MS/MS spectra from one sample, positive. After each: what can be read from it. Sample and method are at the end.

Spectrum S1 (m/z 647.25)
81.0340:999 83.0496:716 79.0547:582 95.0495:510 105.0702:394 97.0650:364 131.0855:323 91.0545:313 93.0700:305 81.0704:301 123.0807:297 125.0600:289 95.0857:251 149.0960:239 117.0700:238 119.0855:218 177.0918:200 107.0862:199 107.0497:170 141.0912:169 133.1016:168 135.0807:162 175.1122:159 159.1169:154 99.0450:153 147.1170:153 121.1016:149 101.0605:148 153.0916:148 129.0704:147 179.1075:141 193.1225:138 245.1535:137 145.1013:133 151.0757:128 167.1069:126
Low-mass fragments fit 159.1169 C12H15+, 147.1170 C11H15+, 145.1013 C11H13+, 133.1016 C10H13+, 131.0855 C10H11+, 129.0704 C10H9+, 121.1016 C9H13+, 119.0855 C9H11+, 117.0700 C9H9+, 107.0862 C8H11+, 107.0497 C7H7O+, 105.0702 C8H9+, 101.0605 C5H9O2+, 99.0450 C5H7O2+, 95.0857 C7H11+, 93.0700 C7H9+, 91.0545 C7H7+, 81.0704 C6H9+, 79.0547 C6H7+. Observed at 181 s.

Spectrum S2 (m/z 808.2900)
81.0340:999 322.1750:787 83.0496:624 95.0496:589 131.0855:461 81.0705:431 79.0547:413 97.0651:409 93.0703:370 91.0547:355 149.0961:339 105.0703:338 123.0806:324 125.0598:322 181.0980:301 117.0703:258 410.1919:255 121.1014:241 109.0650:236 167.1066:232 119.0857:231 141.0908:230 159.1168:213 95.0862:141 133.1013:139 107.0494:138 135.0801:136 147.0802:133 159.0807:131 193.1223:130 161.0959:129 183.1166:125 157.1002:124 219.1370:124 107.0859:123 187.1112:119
Low-mass fragments fit 159.1168 C12H15+, 133.1013 C10H13+, 131.0855 C10H11+, 121.1014 C9H13+, 119.0857 C9H11+, 117.0703 C9H9+, 107.0859 C8H11+, 105.0703 C8H9+, 95.0862 C7H11+, 93.0703 C7H9+, 91.0547 C7H7+, 81.0705 C6H9+, 79.0547 C6H7+. Observed at 181 s.

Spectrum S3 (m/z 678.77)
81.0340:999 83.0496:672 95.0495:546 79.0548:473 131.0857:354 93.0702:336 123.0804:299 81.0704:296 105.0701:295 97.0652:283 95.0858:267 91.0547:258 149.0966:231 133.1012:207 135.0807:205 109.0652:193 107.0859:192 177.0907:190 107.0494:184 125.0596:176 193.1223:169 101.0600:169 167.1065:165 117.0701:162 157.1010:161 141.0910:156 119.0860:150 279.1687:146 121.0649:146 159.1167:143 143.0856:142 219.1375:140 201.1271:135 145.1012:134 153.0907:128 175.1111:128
Low-mass fragments fit 159.1167 C12H15+, 157.1010 C12H13+, 145.1012 C11H13+, 143.0856 C11H11+, 133.1012 C10H13+, 131.0857 C10H11+, 119.0860 C9H11+, 117.0701 C9H9+, 107.0859 C8H11+, 105.0701 C8H9+, 95.0858 C7H11+, 93.0702 C7H9+, 91.0547 C7H7+, 81.0704 C6H9+, 79.0548 C6H7+. Observed at 181 s.

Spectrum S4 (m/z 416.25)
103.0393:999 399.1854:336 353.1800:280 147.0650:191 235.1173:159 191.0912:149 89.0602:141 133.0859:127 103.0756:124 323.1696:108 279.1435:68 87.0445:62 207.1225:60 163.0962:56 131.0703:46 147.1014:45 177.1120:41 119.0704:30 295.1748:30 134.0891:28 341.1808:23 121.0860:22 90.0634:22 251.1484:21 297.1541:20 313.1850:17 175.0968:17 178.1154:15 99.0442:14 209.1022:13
Probably not a sample metabolite as such: magnesium adduct ion, MgC17H36N4O6+. (p = 0.54). Observed at 182 s.

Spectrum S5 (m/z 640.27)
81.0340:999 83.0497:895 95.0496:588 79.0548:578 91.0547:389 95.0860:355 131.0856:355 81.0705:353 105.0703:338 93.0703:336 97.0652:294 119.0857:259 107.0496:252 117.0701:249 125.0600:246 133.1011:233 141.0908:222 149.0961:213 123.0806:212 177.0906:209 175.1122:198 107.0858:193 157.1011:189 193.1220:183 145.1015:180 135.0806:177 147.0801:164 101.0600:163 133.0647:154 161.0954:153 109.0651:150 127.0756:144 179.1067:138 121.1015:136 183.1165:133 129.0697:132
Low-mass fragments fit 157.1011 C12H13+, 145.1015 C11H13+, 133.1011 C10H13+, 131.0856 C10H11+, 129.0697 C10H9+, 121.1015 C9H13+, 119.0857 C9H11+, 117.0701 C9H9+, 107.0858 C8H11+, 105.0703 C8H9+, 95.0860 C7H11+, 93.0703 C7H9+, 91.0547 C7H7+, 81.0705 C6H9+, 79.0548 C6H7+. Observed at 182 s.

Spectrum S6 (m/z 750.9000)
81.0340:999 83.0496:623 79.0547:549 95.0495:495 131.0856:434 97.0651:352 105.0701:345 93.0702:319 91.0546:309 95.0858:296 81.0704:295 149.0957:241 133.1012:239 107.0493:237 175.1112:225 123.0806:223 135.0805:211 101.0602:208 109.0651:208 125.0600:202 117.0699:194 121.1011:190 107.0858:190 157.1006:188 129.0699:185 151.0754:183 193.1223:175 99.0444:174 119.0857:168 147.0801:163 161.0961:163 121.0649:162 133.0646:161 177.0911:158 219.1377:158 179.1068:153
Low-mass fragments fit 133.1012 C10H13+, 131.0856 C10H11+, 129.0699 C10H9+, 121.1011 C9H13+, 119.0857 C9H11+, 117.0699 C9H9+, 107.0858 C8H11+, 105.0701 C8H9+, 95.0858 C7H11+, 93.0702 C7H9+, 91.0546 C7H7+, 81.0704 C6H9+, 79.0547 C6H7+. Observed at 182 s.

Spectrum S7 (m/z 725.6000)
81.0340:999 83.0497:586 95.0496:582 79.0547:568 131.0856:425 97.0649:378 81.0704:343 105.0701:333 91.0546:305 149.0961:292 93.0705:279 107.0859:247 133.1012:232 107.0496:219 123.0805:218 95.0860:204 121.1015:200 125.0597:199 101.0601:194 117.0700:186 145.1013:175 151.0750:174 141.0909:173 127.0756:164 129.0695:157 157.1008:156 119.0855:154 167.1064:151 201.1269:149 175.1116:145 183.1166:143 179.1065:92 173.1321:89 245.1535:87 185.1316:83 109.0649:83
Low-mass fragments fit 157.1008 C12H13+, 145.1013 C11H13+, 133.1012 C10H13+, 131.0856 C10H11+, 129.0695 C10H9+, 121.1015 C9H13+, 119.0855 C9H11+, 117.0700 C9H9+, 107.0859 C8H11+, 105.0701 C8H9+, 95.0860 C7H11+, 93.0705 C7H9+, 91.0546 C7H7+, 83.0497 C5H7O+, 81.0704 C6H9+, 79.0547 C6H7+. Observed at 182 s.

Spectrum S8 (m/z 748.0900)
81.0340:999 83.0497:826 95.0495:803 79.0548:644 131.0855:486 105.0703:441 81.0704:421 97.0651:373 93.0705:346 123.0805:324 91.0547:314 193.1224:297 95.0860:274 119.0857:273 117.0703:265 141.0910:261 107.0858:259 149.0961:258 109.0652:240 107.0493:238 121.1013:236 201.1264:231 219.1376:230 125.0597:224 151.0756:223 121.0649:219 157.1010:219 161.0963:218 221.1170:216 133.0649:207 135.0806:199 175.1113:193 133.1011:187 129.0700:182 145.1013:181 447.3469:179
Low-mass fragments fit 157.1010 C12H13+, 145.1013 C11H13+, 133.1011 C10H13+, 131.0855 C10H11+, 129.0700 C10H9+, 121.1013 C9H13+, 119.0857 C9H11+, 117.0703 C9H9+, 107.0858 C8H11+, 105.0703 C8H9+, 95.0860 C7H11+, 93.0705 C7H9+, 91.0547 C7H7+, 81.0704 C6H9+, 81.0340 C5H5O+, 79.0548 C6H7+. Observed at 182 s.

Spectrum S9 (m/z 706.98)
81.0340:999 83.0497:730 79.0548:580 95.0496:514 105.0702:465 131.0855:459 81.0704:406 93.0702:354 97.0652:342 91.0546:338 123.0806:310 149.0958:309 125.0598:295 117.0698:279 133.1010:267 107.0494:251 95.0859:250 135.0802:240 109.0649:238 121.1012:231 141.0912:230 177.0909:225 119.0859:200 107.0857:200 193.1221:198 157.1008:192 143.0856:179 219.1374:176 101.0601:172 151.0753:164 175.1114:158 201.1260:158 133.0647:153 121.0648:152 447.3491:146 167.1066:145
Low-mass fragments fit 157.1008 C12H13+, 143.0856 C11H11+, 133.1010 C10H13+, 131.0855 C10H11+, 121.1012 C9H13+, 119.0859 C9H11+, 117.0698 C9H9+, 107.0857 C8H11+, 105.0702 C8H9+, 95.0859 C7H11+, 93.0702 C7H9+, 91.0546 C7H7+, 81.0704 C6H9+, 79.0548 C6H7+. Observed at 183 s.

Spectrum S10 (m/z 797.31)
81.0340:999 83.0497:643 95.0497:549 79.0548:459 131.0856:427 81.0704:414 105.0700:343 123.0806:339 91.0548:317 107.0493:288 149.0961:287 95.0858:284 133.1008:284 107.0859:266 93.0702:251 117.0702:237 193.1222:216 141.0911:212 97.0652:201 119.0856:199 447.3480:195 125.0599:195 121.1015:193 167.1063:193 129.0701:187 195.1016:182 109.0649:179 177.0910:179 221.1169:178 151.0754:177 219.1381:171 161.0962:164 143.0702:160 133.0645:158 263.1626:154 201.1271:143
Low-mass fragments fit 133.1008 C10H13+, 131.0856 C10H11+, 129.0701 C10H9+, 121.1015 C9H13+, 119.0856 C9H11+, 117.0702 C9H9+, 107.0859 C8H11+, 105.0700 C8H9+, 95.0858 C7H11+, 93.0702 C7H9+, 91.0548 C7H7+, 81.0704 C6H9+, 81.0340 C5H5O+, 79.0548 C6H7+. Observed at 183 s.

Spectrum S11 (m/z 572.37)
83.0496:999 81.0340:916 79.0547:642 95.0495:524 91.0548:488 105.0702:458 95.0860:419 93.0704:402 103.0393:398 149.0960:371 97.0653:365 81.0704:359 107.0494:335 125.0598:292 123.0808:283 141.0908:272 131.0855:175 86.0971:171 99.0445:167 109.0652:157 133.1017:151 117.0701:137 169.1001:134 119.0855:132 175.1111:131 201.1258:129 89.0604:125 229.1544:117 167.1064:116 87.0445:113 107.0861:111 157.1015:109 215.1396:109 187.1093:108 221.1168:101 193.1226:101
Low-mass fragments fit 157.1015 C12H13+, 133.1017 C10H13+, 131.0855 C10H11+, 119.0855 C9H11+, 117.0701 C9H9+, 107.0861 C8H11+, 105.0702 C8H9+, 103.0393 C4H7O3+, 95.0860 C7H11+, 93.0704 C7H9+, 91.0548 C7H7+, 89.0604 C4H9O2+, 87.0445 C4H7O2+, 86.0971 C5H12N+, 81.0704 C6H9+, 79.0547 C6H7+. Observed at 183 s.

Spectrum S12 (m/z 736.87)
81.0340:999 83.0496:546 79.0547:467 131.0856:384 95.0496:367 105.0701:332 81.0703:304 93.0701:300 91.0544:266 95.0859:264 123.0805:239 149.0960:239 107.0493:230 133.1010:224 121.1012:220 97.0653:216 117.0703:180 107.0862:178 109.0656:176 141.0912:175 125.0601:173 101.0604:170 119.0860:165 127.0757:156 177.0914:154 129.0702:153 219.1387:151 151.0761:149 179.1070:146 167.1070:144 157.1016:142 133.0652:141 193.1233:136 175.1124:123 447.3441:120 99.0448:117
Low-mass fragments fit 157.1016 C12H13+, 133.1010 C10H13+, 131.0856 C10H11+, 129.0702 C10H9+, 121.1012 C9H13+, 119.0860 C9H11+, 117.0703 C9H9+, 109.0656 C7H9O+, 107.0862 C8H11+, 105.0701 C8H9+, 101.0604 C5H9O2+, 99.0448 C5H7O2+, 95.0859 C7H11+, 93.0701 C7H9+, 91.0544 C7H7+, 81.0703 C6H9+, 79.0547 C6H7+. Observed at 184 s.

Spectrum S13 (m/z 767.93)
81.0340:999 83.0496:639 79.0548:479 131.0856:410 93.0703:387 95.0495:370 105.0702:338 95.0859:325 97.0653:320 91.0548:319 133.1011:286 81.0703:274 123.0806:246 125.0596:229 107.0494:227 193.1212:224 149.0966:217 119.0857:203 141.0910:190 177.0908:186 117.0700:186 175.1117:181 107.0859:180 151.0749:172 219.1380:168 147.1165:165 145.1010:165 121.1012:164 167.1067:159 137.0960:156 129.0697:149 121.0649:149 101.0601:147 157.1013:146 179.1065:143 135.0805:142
Low-mass fragments fit 157.1013 C12H13+, 149.0966 C10H13O+, 147.1165 C11H15+, 145.1010 C11H13+, 133.1011 C10H13+, 131.0856 C10H11+, 129.0697 C10H9+, 121.1012 C9H13+, 119.0857 C9H11+, 117.0700 C9H9+, 107.0859 C8H11+, 105.0702 C8H9+, 95.0859 C7H11+, 93.0703 C7H9+, 91.0548 C7H7+, 81.0703 C6H9+, 81.0340 C5H5O+, 79.0548 C6H7+. Observed at 184 s.

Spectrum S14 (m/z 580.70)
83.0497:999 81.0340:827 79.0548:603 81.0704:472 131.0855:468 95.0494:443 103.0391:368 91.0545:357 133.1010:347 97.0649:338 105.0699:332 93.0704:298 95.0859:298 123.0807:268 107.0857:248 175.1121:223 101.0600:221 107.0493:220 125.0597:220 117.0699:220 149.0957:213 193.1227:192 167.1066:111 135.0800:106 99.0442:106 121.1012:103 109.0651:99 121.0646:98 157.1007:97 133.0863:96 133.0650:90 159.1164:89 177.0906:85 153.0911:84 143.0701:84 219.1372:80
Low-mass fragments fit 159.1164 C12H15+, 157.1007 C12H13+, 133.1010 C10H13+, 131.0855 C10H11+, 121.1012 C9H13+, 117.0699 C9H9+, 107.0857 C8H11+, 105.0699 C8H9+, 103.0391 C4H7O3+, 95.0859 C7H11+, 93.0704 C7H9+, 91.0545 C7H7+, 81.0704 C6H9+, 79.0548 C6H7+. Observed at 184 s.

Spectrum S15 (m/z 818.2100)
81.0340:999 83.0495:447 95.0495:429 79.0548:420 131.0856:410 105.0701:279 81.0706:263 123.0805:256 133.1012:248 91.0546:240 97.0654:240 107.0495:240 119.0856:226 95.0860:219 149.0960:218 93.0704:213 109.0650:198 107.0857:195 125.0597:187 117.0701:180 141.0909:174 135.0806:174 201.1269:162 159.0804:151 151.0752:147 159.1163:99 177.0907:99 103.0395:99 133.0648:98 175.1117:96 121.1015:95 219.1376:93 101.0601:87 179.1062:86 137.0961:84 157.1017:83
Low-mass fragments fit 159.1163 C12H15+, 157.1017 C12H13+, 133.1012 C10H13+, 131.0856 C10H11+, 121.1015 C9H13+, 119.0856 C9H11+, 117.0701 C9H9+, 107.0857 C8H11+, 105.0701 C8H9+, 103.0395 C4H7O3+, 97.0654 C6H9O+, 95.0860 C7H11+, 93.0704 C7H9+, 91.0546 C7H7+, 81.0706 C6H9+, 79.0548 C6H7+. Observed at 184 s.

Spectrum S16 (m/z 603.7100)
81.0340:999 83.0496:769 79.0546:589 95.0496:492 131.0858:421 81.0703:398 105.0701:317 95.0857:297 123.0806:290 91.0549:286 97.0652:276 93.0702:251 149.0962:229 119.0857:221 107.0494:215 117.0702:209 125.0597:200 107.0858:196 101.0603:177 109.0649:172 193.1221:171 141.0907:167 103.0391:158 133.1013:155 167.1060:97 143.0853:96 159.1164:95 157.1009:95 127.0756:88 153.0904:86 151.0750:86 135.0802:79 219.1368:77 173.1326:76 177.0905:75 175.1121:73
Low-mass fragments fit 173.1326 C13H17+, 159.1164 C12H15+, 157.1009 C12H13+, 143.0853 C11H11+, 133.1013 C10H13+, 131.0858 C10H11+, 119.0857 C9H11+, 117.0702 C9H9+, 107.0858 C8H11+, 105.0701 C8H9+, 103.0391 C4H7O3+, 101.0603 C5H9O2+, 95.0857 C7H11+, 93.0702 C7H9+, 91.0549 C7H7+, 81.0703 C6H9+, 79.0546 C6H7+. Observed at 184 s.

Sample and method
Sample origin: Homo sapiens
MS platform: Q Exactive
Study design: Fecal samples from participants of a citizen-science gut microbiome project (American Gut and UK gut) were analysed by mass spectrometry.
Run details: method: Q Exactive; material: feces
Dataset: AMG SeedGrant
MassIVE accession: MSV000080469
